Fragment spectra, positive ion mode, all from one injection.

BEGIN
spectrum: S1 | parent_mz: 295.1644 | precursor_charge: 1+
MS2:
  [69.070,31]
  [70.065,37]
  [72.081,32]
  [84.044,77] C4H6NO+
  [84.081,40] C5H10N+
  [86.097,999] C5H12N+
  [87.100,61]
  [102.055,23]
  [120.081,157] C8H10N+ (loss of C7H13NO4)
  [132.081,22]
  [136.076,41] C8H10NO+ (loss of C7H13NO3)
  [164.093,29]
  [165.055,32]
  [166.086,116] C9H12NO2+ (loss of C6H11NO2)
  [182.081,80] C9H12NO3+ (loss of C6H11NO)
  [231.113,70] C13H15N2O2+ (loss of C2H8O2)
  [250.108,20]
  [277.117,45]
  [295.165,25] C15H23N2O4+ (precursor)
END
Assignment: Tentatively H-Leu-Tyr-OH, CC(C)CC(N)C(=O)NC(Cc1ccc(O)cc1)C(=O)O or a related isomer (C15H22N2O4, [M+H]+). (p = 0.55). tR 79 s.
Structure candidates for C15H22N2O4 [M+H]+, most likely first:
  H-Leu-Tyr-OH, CC(C)CC(N)C(=O)NC(Cc1ccc(O)cc1)C(=O)O (0.55)
  Ile-Tyr, CCC(C)C(N)C(=O)NC(Cc1ccc(O)cc1)C(=O)O (0.11)
  something else (0.34)

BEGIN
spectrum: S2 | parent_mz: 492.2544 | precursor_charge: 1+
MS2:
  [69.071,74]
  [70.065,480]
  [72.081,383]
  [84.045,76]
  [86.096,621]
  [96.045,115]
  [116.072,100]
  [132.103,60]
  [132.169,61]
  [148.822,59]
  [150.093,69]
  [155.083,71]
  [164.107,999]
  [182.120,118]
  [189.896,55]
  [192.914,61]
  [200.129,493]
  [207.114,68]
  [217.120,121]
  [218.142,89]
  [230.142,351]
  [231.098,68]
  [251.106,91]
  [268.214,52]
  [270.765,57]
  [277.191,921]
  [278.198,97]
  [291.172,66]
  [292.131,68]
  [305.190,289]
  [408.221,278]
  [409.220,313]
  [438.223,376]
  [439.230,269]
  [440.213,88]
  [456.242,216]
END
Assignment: Neutral losses: 3 H2O to 438.223. Low-mass fragments fit 132.103 C6H14NO2+, 116.072 C5H10NO2+, 96.045 C5H6NO+, 86.096 C5H12N+, 84.045 C4H6NO+, 72.081 C4H10N+, 70.065 C4H8N+, 69.071 C5H9+. Commonly read as 86.096 (leucine or isoleucine immonium), 70.065 (proline immonium), though other structures fit. No formula scored well. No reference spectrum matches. tR 79 s.

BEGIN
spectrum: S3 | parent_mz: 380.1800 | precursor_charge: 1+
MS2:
  [70.065,81] C4H8N+
  [72.081,501] C4H10N+
  [74.060,174] C3H8NO+
  [84.045,45] C4H6NO+
  [84.081,29]
  [86.096,110] C5H12N+
  [87.056,37]
  [101.072,33]
  [102.056,47] C4H8NO2+
  [116.072,32]
  [120.081,999] C8H10N+
  [121.084,93]
  [128.109,39]
  [129.068,48]
  [129.104,35]
  [136.076,59] C8H10NO+
  [159.079,59]
  [166.089,41]
  [173.129,241] C8H17N2O2+
  [177.105,64]
  [201.124,86] C9H17N2O3+ (loss of C9H9NO3)
  [216.101,48] C13H14NO2+ (loss of C5H12N2O4)
  [219.149,430] C13H19N2O+ (loss of C5H7NO5)
  [220.156,71] C10H22NO4+ (loss of C8H4N2O2)
  [233.116,30]
  [247.144,115] C14H19N2O2+ (loss of C4H7NO4)
  [281.118,33]
END
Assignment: Likely Val-Phe-Asp, CC(C)C(N)C(=O)NC(Cc1ccccc1)C(=O)NC(CC(=O)O)C(=O)O or a close isomer (C18H25N3O6, [M+H]+). (p = 0.71). tR 80 s.
Structure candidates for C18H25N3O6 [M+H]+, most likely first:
  Val-Phe-Asp, CC(C)C(N)C(=O)NC(Cc1ccccc1)C(=O)NC(CC(=O)O)C(=O)O (0.71)
  something else (0.29)

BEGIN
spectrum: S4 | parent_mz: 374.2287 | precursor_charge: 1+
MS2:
  [69.070,21]
  [70.065,48] C4H8N+
  [72.081,36]
  [84.044,21]
  [86.096,999] C5H12N+
  [87.100,56]
  [130.050,33]
  [147.076,45] C5H11N2O3+
  [148.061,72] C5H10NO4+
  [159.076,22]
  [189.124,32]
  [199.181,429] C11H23N2O+ (loss of C6H9NO5)
  [200.184,67]
  [227.175,148] C12H23N2O2+ (loss of C5H9NO4)
  [228.179,26]
  [261.144,65] C11H21N2O5+ (loss of C6H11NO)
END
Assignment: Tentatively Ile-Ile-Glu, CCC(C)C(N)C(=O)NC(C(=O)NC(CCC(=O)O)C(=O)O)C(C)CC or a related isomer (C17H31N3O6, [M+H]+). (p = 0.51). tR 81 s.
Structure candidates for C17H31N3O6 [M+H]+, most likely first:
  Ile-Ile-Glu, CCC(C)C(N)C(=O)NC(C(=O)NC(CCC(=O)O)C(=O)O)C(C)CC (0.16)
  Leu-Leu-Glu, CC(C)CC(N)C(=O)NC(CC(C)C)C(=O)NC(CCC(=O)O)C(=O)O (0.10)
  Ile-Leu-Glu, CCC(C)C(N)C(=O)NC(CC(C)C)C(=O)NC(CCC(=O)O)C(=O)O (0.07)
  Leu-Ile-Glu, CCC(C)C(NC(=O)C(N)CC(C)C)C(=O)NC(CCC(=O)O)C(=O)O (0.05)
  something else (0.62)

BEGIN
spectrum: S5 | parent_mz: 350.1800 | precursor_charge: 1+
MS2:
  [70.065,89] C4H8N+
  [72.081,426] C4H10N+
  [74.060,66] C3H8NO+
  [84.044,50] C4H6NO+
  [84.081,42] C5H10N+
  [86.096,121] C5H12N+
  [110.072,37]
  [111.044,61] C6H7O2+
  [120.081,607] C8H10N+
  [128.107,56] C7H14NO+
  [129.102,52]
  [136.076,138] C8H10NO+
  [141.066,63]
  [143.118,322]
  [150.058,88]
  [157.097,57]
  [165.057,44]
  [166.089,96]
  [169.061,56]
  [171.113,111]
  [173.128,130]
  [177.102,50]
  [182.081,102] C9H12NO3+ (loss of C6H16O5)
  [186.087,94]
  [190.146,45]
  [201.124,84]
  [205.103,48]
  [217.097,48]
  [223.108,73]
  [230.124,33]
  [232.154,64] C11H22NO4+ (loss of C4H6O4)
  [235.108,66]
  [251.106,80]
  [263.102,76]
  [290.159,136] C13H24NO6+ (loss of C2H4O2)
  [350.181,999] C15H28NO8+ (precursor)
END
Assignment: Best ion formula, uncertain: C15H28NO8+. This scan alone may not settle the call. (p = 0.80). tR 81 s.

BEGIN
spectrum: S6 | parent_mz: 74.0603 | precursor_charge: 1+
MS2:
  [55.055,17]
  [56.050,669] C3H6N+ (loss of H2O)
  [56.965,101]
  [57.034,336] C3H5O+ (loss of NH3)
  [58.030,44] C2H4NO+ (loss of CH4)
  [59.522,96]
  [68.527,34]
  [71.029,51]
  [74.060,999] C3H8NO+ (precursor)
END
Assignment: Composition C3H8NO+; not identified further. Possibly formed in the source. (p = 1.00). tR 81 s.

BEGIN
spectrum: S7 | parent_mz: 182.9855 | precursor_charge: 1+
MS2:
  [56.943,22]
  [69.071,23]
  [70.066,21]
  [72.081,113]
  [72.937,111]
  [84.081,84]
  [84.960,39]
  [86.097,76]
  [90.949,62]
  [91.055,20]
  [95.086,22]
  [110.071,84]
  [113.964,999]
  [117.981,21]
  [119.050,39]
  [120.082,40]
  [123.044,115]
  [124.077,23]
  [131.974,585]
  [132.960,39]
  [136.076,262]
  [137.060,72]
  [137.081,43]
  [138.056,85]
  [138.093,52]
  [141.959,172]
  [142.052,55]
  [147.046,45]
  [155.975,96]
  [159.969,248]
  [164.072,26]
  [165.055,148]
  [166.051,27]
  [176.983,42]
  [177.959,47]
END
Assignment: Probably not a sample metabolite as such: iron adduct ion, FeC5H7N2O2+. (p = 0.95). tR 83 s.

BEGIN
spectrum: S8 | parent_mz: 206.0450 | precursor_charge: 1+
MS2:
  [70.065,65]
  [84.081,35]
  [86.096,68]
  [110.071,20]
  [118.065,32]
  [129.102,35]
  [132.044,28]
  [132.081,22]
  [143.118,48]
  [144.081,36]
  [146.060,257]
  [147.064,50]
  [159.092,26]
  [178.050,999] C9H8NO3+ (loss of CO)
  [179.053,122]
  [188.071,288]
  [189.074,96]
  [206.045,986] C10H8NO4+ (precursor)
END
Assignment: Likely xanthurenic acid, O=C(O)c1cc(O)c2cccc(O)c2n1 (C10H7NO4, [M+H]+). Class: Quinolines and derivatives. (p = 0.75). tR 83 s.
Structure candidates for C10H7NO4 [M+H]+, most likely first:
  xanthurenic acid, O=C(O)c1cc(O)c2cccc(O)c2n1 (0.75)
  something else (0.25)

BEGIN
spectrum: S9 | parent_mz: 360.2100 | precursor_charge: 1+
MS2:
  [86.096,999] C5H12N+
  [87.100,62]
  [102.091,34]
  [116.071,22]
  [164.107,44] C10H14NO+ (loss of C6H16N2O5)
  [199.181,379] C11H23N2O+ (loss of C5H7NO5)
  [200.128,133] C10H18NO3+ (loss of C6H12N2O3)
  [200.184,57]
  [218.138,24]
  [227.175,133] C12H23N2O2+ (loss of C4H7NO4)
  [228.179,22]
  [247.129,75] C10H19N2O5+ (loss of C6H11NO)
  [307.164,104] C16H23N2O4+ (loss of 2 H2O + NH3)
  [325.175,66] C16H25N2O5+ (loss of H2O + NH3)
  [343.187,28]
END
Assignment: Tentatively Leu-Leu-Asp, CC(C)CC(N)C(=O)NC(CC(C)C)C(=O)NC(CC(=O)O)C(=O)O or a related isomer (C16H29N3O6, [M+H]+). (p = 0.51). tR 85 s.
Structure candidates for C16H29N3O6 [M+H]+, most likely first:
  Leu-Leu-Asp, CC(C)CC(N)C(=O)NC(CC(C)C)C(=O)NC(CC(=O)O)C(=O)O (0.30)
  Leu-Ile-Asp, CCC(C)C(NC(=O)C(N)CC(C)C)C(=O)NC(CC(=O)O)C(=O)O (0.07)
  Ile-Leu-Asp, CCC(C)C(N)C(=O)NC(CC(C)C)C(=O)NC(CC(=O)O)C(=O)O (0.05)
  Ile-Ile-Asp, CCC(C)C(N)C(=O)NC(C(=O)NC(CC(=O)O)C(=O)O)C(C)CC (0.05)
  something else (0.53)

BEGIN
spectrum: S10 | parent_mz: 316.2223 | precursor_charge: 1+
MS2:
  [69.070,23]
  [70.065,70] C4H8N+
  [72.081,196] C4H10N+
  [74.060,59] C3H8NO+
  [86.096,999] C5H12N+
  [87.100,63]
  [116.071,27]
  [118.086,21]
  [128.107,67] C7H14NO+ (loss of C8H16N2O3)
  [157.097,28]
  [173.129,170] C8H17N2O2+ (loss of C7H13NO2)
  [199.181,402] C11H23N2O+ (loss of C4H7NO3)
  [200.184,54]
  [201.124,155] C9H17N2O3+ (loss of C6H13NO)
  [203.139,77] C9H19N2O3+ (loss of C6H11NO)
  [216.122,35]
  [219.134,103] C9H19N2O4+ (loss of C6H11N)
  [227.175,126] C12H23N2O2+ (loss of C3H7NO2)
  [228.179,22]
  [229.155,30]
END
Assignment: Likely formula C15H29N3O4 ([M+H]+, ion C15H30N3O4+). This scan alone may not settle the call. (p = 0.88). tR 85 s.

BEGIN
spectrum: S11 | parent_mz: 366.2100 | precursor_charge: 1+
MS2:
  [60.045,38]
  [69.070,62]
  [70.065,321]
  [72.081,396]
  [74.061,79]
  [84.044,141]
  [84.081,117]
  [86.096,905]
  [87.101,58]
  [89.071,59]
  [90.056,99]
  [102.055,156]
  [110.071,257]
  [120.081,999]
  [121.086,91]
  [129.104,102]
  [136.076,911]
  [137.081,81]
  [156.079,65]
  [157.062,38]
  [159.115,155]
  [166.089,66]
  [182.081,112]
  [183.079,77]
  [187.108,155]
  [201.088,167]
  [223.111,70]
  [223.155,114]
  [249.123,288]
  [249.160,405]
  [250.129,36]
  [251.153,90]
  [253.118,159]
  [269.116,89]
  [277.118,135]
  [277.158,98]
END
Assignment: Low-mass fragments fit 120.081 C8H10N+, 102.055 C4H8NO2+, 90.056 C3H8NO2+, 89.071 C3H9N2O+, 86.096 C5H12N+, 84.081 C5H10N+, 84.044 C4H6NO+, 74.061 C3H8NO+, 72.081 C4H10N+, 70.065 C4H8N+, 69.070 C5H9+. Commonly read as 120.081 (phenylalanine immonium), 86.096 (leucine or isoleucine immonium), 70.065 (proline immonium), though other structures fit. No formula scored well. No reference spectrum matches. tR 87 s.

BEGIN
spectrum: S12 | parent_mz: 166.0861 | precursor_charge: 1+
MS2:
  [56.966,32]
  [65.039,25]
  [67.055,206] C5H7+ (loss of C4H5NO2)
  [70.066,24]
  [74.024,61] C2H4NO2+ (loss of C7H8)
  [79.055,23]
  [84.082,36]
  [84.960,601]
  [93.071,35]
  [95.049,101] C6H7O+ (loss of C3H5NO)
  [102.970,168]
  [103.055,26]
  [107.050,35]
  [107.087,44] C8H11+ (loss of CHNO2)
  [116.966,58]
  [120.081,999] C8H10N+ phenylalanine immonium
  [120.982,89]
  [121.066,33]
  [121.077,31]
  [121.086,115]
  [121.103,34]
  [123.045,22]
  [124.088,38]
  [125.072,34]
  [126.057,34]
  [131.051,26]
  [138.055,458] C7H8NO2+ (loss of C2H4)
  [139.058,44]
  [139.984,38]
  [142.967,194]
  [143.969,28]
  [143.997,42]
  [149.073,45]
  [166.088,53] C9H12NO2+ (precursor)
END
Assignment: Likely Phenylalanine, NC(Cc1ccccc1)C(=O)O (C9H11NO2, [M+H]+). (p = 0.71). tR 87 s.
Structure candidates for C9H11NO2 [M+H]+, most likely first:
  Phenylalanine, NC(Cc1ccccc1)C(=O)O (0.71)
  2-amino-2-cyclohepta-2,4,6-trien-1-ylacetic acid, NC(C(=O)O)C1C=CC=CC=C1 (0.04)
  something else (0.25)

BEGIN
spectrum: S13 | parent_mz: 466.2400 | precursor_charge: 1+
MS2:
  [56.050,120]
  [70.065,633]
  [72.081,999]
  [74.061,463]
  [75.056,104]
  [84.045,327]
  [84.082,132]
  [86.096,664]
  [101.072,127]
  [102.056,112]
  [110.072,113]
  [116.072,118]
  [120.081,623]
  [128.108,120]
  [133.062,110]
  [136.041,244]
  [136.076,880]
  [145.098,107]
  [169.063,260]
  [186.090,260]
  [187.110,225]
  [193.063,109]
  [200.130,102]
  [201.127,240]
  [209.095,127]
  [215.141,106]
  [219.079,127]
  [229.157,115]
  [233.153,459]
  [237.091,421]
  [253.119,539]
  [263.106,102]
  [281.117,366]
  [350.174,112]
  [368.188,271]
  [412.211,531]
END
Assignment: Low-mass fragments fit 128.108 C7H14NO+, 120.081 C8H10N+, 116.072 C5H10NO2+, 102.056 C4H8NO2+, 101.072 C4H9N2O+, 86.096 C5H12N+, 84.082 C5H10N+, 84.045 C4H6NO+, 75.056 C2H7N2O+, 74.061 C3H8NO+, 72.081 C4H10N+, 70.065 C4H8N+, 56.050 C3H6N+. Commonly read as 120.081 (phenylalanine immonium), 86.096 (leucine or isoleucine immonium), 84.045 (glutamate or glutamine fragment), though other structures fit. No formula scored well. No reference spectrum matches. tR 87 s.

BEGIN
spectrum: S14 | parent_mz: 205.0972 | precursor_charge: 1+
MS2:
  [60.045,25]
  [70.066,35]
  [72.081,59]
  [84.045,44] C4H6NO+ (loss of C7H7NO)
  [84.082,78] C5H10N+ (loss of C6H3NO2)
  [86.097,39]
  [110.073,37]
  [118.065,72] C8H8N+ (loss of C3H5NO2)
  [120.082,82]
  [126.055,46] C6H8NO2+ (loss of C5H5N)
  [129.104,43]
  [132.081,49] C9H10N+ (loss of C2H3NO2)
  [138.057,24]
  [144.081,101] C10H10N+ (loss of CH3NO2)
  [146.060,602] C9H8NO+ (loss of C2H5NO)
  [147.064,70]
  [159.094,76]
  [170.062,31]
  [178.029,36]
  [178.050,999]
  [179.053,62]
  [188.071,835] C11H10NO2+ (loss of NH3)
  [188.110,32]
  [189.074,147]
  [205.100,36] C11H13N2O2+ (precursor)
END
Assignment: Likely Tryptophan, NC(Cc1c[nH]c2ccccc12)C(=O)O (C11H12N2O2, [M+H]+). (p = 0.88). tR 88 s.
Structure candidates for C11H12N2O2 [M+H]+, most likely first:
  Tryptophan, NC(Cc1c[nH]c2ccccc12)C(=O)O (0.88)
  something else (0.12)

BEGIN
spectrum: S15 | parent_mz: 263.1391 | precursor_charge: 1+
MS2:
  [56.050,48] C3H6N+
  [69.071,24]
  [70.065,999] C4H8N+ (loss of C10H11NO3)
  [71.069,41]
  [72.081,115] C4H10N+ (loss of C10H9NO3)
  [84.045,42] C4H6NO+ (loss of C10H13NO2)
  [84.081,101] C5H10N+ (loss of C9H9NO3)
  [86.060,155] C4H8NO+ (loss of C10H11NO2)
  [86.096,225] C5H12N+ (loss of C9H7NO3)
  [87.101,24]
  [104.054,70]
  [110.071,84]
  [116.072,30]
  [120.081,656] C8H10N+ (loss of C6H9NO3)
  [122.071,125]
  [123.118,20]
  [129.102,46] C6H13N2O+ (loss of C8H6O2)
  [130.088,28]
  [136.078,34]
  [144.050,29]
  [156.079,31]
  [240.018,38]
  [246.136,21]
  [258.032,35]
  [263.139,114] C14H19N2O3+ (precursor)
END
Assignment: Tentatively Prolylyphenylalanine, O=C(O)C(Cc1ccccc1)NC(=O)C1CCCN1 or a related isomer (C14H18N2O3, [M+H]+). (p = 0.69). tR 89 s.
Structure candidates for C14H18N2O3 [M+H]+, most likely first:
  Prolylyphenylalanine, O=C(O)C(Cc1ccccc1)NC(=O)C1CCCN1 (0.69)
  something else (0.31)

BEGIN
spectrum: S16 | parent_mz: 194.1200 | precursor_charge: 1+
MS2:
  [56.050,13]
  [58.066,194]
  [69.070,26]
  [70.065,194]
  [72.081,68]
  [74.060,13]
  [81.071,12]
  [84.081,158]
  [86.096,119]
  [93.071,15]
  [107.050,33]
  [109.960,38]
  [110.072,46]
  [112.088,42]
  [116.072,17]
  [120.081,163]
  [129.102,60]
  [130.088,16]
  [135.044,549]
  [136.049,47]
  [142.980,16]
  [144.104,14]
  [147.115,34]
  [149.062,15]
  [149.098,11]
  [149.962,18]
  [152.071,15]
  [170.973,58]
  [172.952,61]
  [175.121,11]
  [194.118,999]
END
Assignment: Low-mass fragments fit 107.050 C7H7O+, 86.096 C5H12N+, 72.081 C4H10N+, 58.066 C3H8N+. Commonly read as 86.096 (leucine or isoleucine immonium), though other structures fit. No formula scored well. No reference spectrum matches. tR 89 s.

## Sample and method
Sample origin: Mus musculus
Acquired on: Q Exactive
Sample: treatment: intermittent hypoxia and hypercapnia; health: obstructive sleep apnea model; genotype: Ldlr knockout; medium: high-fat diet; method: RPLC positive mode Q Exactive; time: age 15 weeks; material: feces
Project: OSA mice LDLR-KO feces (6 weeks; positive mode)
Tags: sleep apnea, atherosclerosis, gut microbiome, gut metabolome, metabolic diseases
